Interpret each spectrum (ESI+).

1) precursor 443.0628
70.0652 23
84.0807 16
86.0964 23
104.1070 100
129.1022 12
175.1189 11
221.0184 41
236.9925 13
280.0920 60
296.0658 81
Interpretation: Low-mass fragments fit 129.1022 C6H13N2O+, 104.1070 C5H14NO+, 86.0964 C5H12N+, 84.0807 C5H10N+, 70.0652 C4H8N+. Commonly read as 104.1070 (choline), 86.0964 (leucine or isoleucine immonium), 84.0807 (lysine or pipecolate immonium), though other structures fit. Eluted at 0.3 min.

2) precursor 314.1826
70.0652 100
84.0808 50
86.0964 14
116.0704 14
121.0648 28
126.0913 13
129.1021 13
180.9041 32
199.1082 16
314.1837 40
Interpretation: C13H24N5O4+; most likely C13H23N5O4 as [M+H]+. No structure assigned. Eluted at 0.5 min.
Fragment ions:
m/z 70.0652 C4H8N+
m/z 84.0808 C5H10N+
m/z 86.0964 C5H12N+
m/z 116.0704 C5H10NO2+
m/z 121.0648 C8H9O+
m/z 126.0913 C7H12NO+
m/z 129.1021 C6H13N2O+
m/z 199.1082 C9H15N2O3+
m/z 314.1837 C13H24N5O4+ precursor

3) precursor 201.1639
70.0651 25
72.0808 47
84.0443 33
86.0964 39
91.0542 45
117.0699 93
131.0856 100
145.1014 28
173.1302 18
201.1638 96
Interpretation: Precursor loses C4H8 to 145.1014. Low-mass fragments fit 145.1014 C11H13+, 131.0856 C10H11+, 117.0699 C9H9+, 91.0542 C7H7+. Commonly read as 91.0542 (benzyl or tropylium), though other structures fit. Eluted at 2.5 min.

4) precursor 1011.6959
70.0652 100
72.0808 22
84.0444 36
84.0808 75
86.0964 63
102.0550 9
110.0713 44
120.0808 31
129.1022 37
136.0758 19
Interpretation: Low-mass fragments fit 136.0758 C8H10NO+, 129.1022 C6H13N2O+, 120.0808 C8H10N+, 110.0713 C5H8N3+, 102.0550 C4H8NO2+, 86.0964 C5H12N+, 84.0808 C5H10N+, 84.0444 C4H6NO+, 72.0808 C4H10N+, 70.0652 C4H8N+. Commonly read as 136.0758 (tyrosine immonium), 120.0808 (phenylalanine immonium), 110.0713 (histidine immonium), though other structures fit. Eluted at 2.6 min.

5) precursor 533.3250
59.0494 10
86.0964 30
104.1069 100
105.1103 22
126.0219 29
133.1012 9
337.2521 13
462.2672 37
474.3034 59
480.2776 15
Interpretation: [M+NH4]+ of C26H45NO7S; probably Taurocholic acid, CC(CCC(=O)NCCS(=O)(=O)O)C1CCC2C3C(O)CC4CC(O)CCC4(C)C3CC(O)C12C or a near isomer. Class: Steroids and steroid derivatives. Eluted at 3.3 min.
Fragment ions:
m/z 59.0494 C3H7O+
m/z 86.0964 C5H12N+
m/z 104.1069 C5H14NO+
m/z 126.0219 C2H8NO3S+
m/z 133.1012 C10H13+
m/z 462.2672 C26H40NO4S+ (H9NO3 lost)
m/z 480.2776 C26H42NO5S+ (2 H2O + NH3 lost)
Possible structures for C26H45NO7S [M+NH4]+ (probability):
Taurocholic acid, CC(CCC(=O)NCCS(=O)(=O)O)C1CCC2C3C(O)CC4CC(O)CCC4(C)C3CC(O)C12C, p=30%
CC(CCC(=O)NCCS(=O)(=O)O)C1CCC2C3(O)CCC4CC(O)CCC4(C)C3CC(O)C12C, p=20%
CC1CC(O)CC2CC(O)C3C(CC(O)C4(C)C(C(C)CCC(=O)NCCS(=O)(=O)O)CCC34)C12, p=5%
none of these, p=45%

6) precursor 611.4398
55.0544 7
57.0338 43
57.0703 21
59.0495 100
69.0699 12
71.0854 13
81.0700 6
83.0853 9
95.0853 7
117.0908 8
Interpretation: Formula candidates: C37H59N2O5+ (90% of fragment height). Low-mass fragments fit 117.0908 C6H13O2+, 95.0853 C7H11+, 83.0853 C6H11+, 81.0700 C6H9+, 71.0854 C5H11+, 69.0699 C5H9+, 59.0495 C3H7O+, 57.0703 C4H9+, 57.0338 C3H5O+, 55.0544 C4H7+. Eluted at 3.9 min.

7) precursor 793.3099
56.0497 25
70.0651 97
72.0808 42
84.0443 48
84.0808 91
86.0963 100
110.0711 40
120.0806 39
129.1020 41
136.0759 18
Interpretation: Low-mass fragments fit 136.0759 C8H10NO+, 129.1020 C6H13N2O+, 120.0806 C8H10N+, 110.0711 C5H8N3+, 86.0963 C5H12N+, 84.0808 C5H10N+, 84.0443 C4H6NO+, 72.0808 C4H10N+, 70.0651 C4H8N+, 56.0497 C3H6N+. Commonly read as 136.0759 (tyrosine immonium), 120.0806 (phenylalanine immonium), 110.0711 (histidine immonium), though other structures fit. Eluted at 5.9 min.

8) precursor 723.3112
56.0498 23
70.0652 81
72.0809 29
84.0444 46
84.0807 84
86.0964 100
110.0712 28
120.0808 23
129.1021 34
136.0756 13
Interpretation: Formula candidates: C38H47N2O12+ (90% of fragment height). Low-mass fragments fit 136.0756 C8H10NO+, 129.1021 C6H13N2O+, 120.0808 C8H10N+, 110.0712 C5H8N3+, 86.0964 C5H12N+, 84.0807 C5H10N+, 84.0444 C4H6NO+, 72.0809 C4H10N+, 70.0652 C4H8N+, 56.0498 C3H6N+. Commonly read as 120.0808 (phenylalanine immonium), 110.0712 (histidine immonium), 86.0964 (leucine or isoleucine immonium), though other structures fit. Eluted at 5.9 min.

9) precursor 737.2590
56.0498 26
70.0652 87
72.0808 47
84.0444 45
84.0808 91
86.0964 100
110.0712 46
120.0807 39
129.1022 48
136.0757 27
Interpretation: Low-mass fragments fit 136.0757 C8H10NO+, 129.1022 C6H13N2O+, 120.0807 C8H10N+, 110.0712 C5H8N3+, 86.0964 C5H12N+, 84.0808 C5H10N+, 84.0444 C4H6NO+, 72.0808 C4H10N+, 70.0652 C4H8N+, 56.0498 C3H6N+. Commonly read as 136.0757 (tyrosine immonium), 120.0807 (phenylalanine immonium), 110.0712 (histidine immonium), though other structures fit. Eluted at 6.0 min.

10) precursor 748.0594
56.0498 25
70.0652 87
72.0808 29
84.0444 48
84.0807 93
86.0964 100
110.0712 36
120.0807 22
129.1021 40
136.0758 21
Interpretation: Low-mass fragments fit 136.0758 C8H10NO+, 129.1021 C6H13N2O+, 120.0807 C8H10N+, 110.0712 C5H8N3+, 86.0964 C5H12N+, 84.0807 C5H10N+, 84.0444 C4H6NO+, 72.0808 C4H10N+, 70.0652 C4H8N+, 56.0498 C3H6N+. Commonly read as 136.0758 (tyrosine immonium), 120.0807 (phenylalanine immonium), 110.0712 (histidine immonium), though other structures fit. Eluted at 6.0 min.

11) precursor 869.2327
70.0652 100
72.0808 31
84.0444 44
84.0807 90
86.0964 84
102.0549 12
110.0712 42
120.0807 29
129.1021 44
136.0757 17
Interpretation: Low-mass fragments fit 136.0757 C8H10NO+, 129.1021 C6H13N2O+, 120.0807 C8H10N+, 110.0712 C5H8N3+, 102.0549 C4H8NO2+, 86.0964 C5H12N+, 84.0807 C5H10N+, 84.0444 C4H6NO+, 72.0808 C4H10N+, 70.0652 C4H8N+. Commonly read as 136.0757 (tyrosine immonium), 120.0807 (phenylalanine immonium), 110.0712 (histidine immonium), though other structures fit. Eluted at 6.0 min.

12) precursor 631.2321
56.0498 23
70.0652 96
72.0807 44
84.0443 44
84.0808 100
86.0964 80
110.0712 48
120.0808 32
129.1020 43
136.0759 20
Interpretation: Low-mass fragments fit 136.0759 C8H10NO+, 129.1020 C6H13N2O+, 120.0808 C8H10N+, 110.0712 C5H8N3+, 86.0964 C5H12N+, 84.0808 C5H10N+, 84.0443 C4H6NO+, 72.0807 C4H10N+, 70.0652 C4H8N+, 56.0498 C3H6N+. Commonly read as 136.0759 (tyrosine immonium), 120.0808 (phenylalanine immonium), 110.0712 (histidine immonium), though other structures fit. Eluted at 6.0 min.

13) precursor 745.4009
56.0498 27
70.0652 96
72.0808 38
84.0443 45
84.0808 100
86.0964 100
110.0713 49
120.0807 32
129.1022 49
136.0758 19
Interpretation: Formula candidates: C38H57N4O11+ (100% of fragment height). Low-mass fragments fit 136.0758 C8H10NO+, 129.1022 C6H13N2O+, 120.0807 C8H10N+, 110.0713 C5H8N3+, 86.0964 C5H12N+, 84.0808 C5H10N+, 84.0443 C4H6NO+, 72.0808 C4H10N+, 70.0652 C4H8N+, 56.0498 C3H6N+. Commonly read as 136.0758 (tyrosine immonium), 120.0807 (phenylalanine immonium), 110.0713 (histidine immonium), though other structures fit. Eluted at 6.0 min.

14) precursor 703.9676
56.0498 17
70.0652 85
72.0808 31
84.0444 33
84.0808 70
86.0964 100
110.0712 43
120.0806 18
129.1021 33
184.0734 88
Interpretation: Low-mass fragments fit 129.1021 C6H13N2O+, 120.0806 C8H10N+, 110.0712 C5H8N3+, 86.0964 C5H12N+, 84.0808 C5H10N+, 84.0444 C4H6NO+, 72.0808 C4H10N+, 70.0652 C4H8N+, 56.0498 C3H6N+. Commonly read as 120.0806 (phenylalanine immonium), 110.0712 (histidine immonium), 84.0808 (lysine or pipecolate immonium), though other structures fit. Eluted at 6.0 min.

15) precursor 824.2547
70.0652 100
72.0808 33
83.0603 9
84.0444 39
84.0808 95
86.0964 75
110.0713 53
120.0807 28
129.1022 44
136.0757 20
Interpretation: Low-mass fragments fit 136.0757 C8H10NO+, 129.1022 C6H13N2O+, 120.0807 C8H10N+, 110.0713 C5H8N3+, 86.0964 C5H12N+, 84.0808 C5H10N+, 84.0444 C4H6NO+, 83.0603 C4H7N2+, 72.0808 C4H10N+, 70.0652 C4H8N+. Commonly read as 136.0757 (tyrosine immonium), 120.0807 (phenylalanine immonium), 110.0713 (histidine immonium), though other structures fit. Eluted at 6.1 min.

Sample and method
Organism: Mus musculus
Instrument: Q Exactive
Distance from anus: 25 cm
Material: small intestine tissue
Setting: jejunum
Method: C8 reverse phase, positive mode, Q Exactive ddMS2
Time: 12 days post infection
Treatment: Trypanosoma cruzi infection
Health: Chagas disease
Dataset: Mice GIMap Small-Intestine Positive
